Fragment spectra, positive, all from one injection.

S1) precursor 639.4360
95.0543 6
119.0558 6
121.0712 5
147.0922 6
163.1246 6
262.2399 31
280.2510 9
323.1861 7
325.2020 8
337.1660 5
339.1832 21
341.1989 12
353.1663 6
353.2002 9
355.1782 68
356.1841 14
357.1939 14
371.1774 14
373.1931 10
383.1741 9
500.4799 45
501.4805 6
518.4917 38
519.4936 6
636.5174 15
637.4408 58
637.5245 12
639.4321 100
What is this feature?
No formula scored well. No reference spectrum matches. RT = 530 s

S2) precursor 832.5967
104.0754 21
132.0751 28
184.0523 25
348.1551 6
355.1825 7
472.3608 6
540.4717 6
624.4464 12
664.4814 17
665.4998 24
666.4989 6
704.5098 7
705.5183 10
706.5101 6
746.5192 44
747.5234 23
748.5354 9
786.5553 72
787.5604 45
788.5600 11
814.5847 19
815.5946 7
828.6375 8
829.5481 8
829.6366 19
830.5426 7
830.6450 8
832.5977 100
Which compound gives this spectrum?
Precursor loses H2O to 814.5847, C2H6O to 786.5553. No formula scored well. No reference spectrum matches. RT = 539 s

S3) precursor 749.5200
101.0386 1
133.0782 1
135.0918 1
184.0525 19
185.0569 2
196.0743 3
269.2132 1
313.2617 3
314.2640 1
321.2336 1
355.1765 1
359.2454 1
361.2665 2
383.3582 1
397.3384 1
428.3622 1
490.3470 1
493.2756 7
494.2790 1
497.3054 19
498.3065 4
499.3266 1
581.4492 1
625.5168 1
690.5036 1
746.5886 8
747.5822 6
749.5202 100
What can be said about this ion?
Low-mass fragments fit 135.0918 C8H11N2+, 101.0386 C8H5+. No formula scored well. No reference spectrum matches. RT = 595 s

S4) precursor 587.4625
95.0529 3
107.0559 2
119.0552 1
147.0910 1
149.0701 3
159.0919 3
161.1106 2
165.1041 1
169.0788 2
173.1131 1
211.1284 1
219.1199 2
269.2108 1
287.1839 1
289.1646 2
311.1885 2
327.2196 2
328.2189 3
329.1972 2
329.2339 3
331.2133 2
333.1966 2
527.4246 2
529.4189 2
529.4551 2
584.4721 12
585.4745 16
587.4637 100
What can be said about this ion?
No formula scored well. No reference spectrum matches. RT = 610 s

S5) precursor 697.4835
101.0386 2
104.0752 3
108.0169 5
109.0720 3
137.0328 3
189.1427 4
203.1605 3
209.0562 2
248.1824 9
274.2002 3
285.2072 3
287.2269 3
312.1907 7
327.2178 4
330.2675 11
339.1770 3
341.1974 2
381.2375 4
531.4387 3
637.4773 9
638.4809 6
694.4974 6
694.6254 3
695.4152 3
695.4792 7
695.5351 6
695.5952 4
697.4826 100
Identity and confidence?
Low-mass fragments fit 101.0386 C8H5+. No formula scored well. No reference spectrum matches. RT = 611 s

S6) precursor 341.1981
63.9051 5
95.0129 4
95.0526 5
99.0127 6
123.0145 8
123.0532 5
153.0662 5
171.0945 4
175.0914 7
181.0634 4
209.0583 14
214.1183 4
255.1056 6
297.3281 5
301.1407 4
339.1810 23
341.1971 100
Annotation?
Low-mass fragments fit 153.0662 C7H9N2O2+, 95.0129 C5H3O2+. No formula scored well. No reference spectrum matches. RT = 620 s

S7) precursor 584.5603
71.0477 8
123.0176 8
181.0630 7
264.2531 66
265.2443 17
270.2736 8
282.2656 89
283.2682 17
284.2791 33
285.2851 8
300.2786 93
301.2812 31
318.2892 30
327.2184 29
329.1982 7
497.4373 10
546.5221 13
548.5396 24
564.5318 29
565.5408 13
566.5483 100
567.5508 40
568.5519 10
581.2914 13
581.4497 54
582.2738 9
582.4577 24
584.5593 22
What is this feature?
Precursor loses H2O to 566.5483, 2 H2O to 548.5396. No formula scored well. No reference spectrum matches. RT = 651 s

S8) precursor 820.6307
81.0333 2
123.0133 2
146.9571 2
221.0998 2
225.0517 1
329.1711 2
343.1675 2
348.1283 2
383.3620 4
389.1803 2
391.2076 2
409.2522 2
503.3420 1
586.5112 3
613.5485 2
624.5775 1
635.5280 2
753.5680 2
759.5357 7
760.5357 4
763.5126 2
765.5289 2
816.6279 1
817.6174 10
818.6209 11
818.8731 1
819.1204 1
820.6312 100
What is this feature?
Low-mass fragments fit 81.0333 C5H5O+. No formula scored well. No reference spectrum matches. RT = 653 s

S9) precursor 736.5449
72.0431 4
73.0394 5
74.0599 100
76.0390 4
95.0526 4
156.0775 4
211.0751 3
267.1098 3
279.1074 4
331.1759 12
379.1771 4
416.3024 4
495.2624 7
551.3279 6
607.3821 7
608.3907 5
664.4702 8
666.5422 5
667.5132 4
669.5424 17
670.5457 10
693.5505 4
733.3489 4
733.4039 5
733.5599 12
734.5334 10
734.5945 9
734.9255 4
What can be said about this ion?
Low-mass fragments fit 74.0599 C3H8NO+, 73.0394 C2H5N2O+. No formula scored well. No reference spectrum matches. RT = 663 s

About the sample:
Organism: Sarcophyton trocheliophorum
MS platform: maXis
Run details: method: C18 reverse phase, ESI positive, maXis; material: soft coral crude extract; extract: dichloromethane-methanol (1:1); setting: West Channel; latitude and longitude as deposited: 7.54 N, 134.47 E
Title: Sarcophyton coral samples from Palau
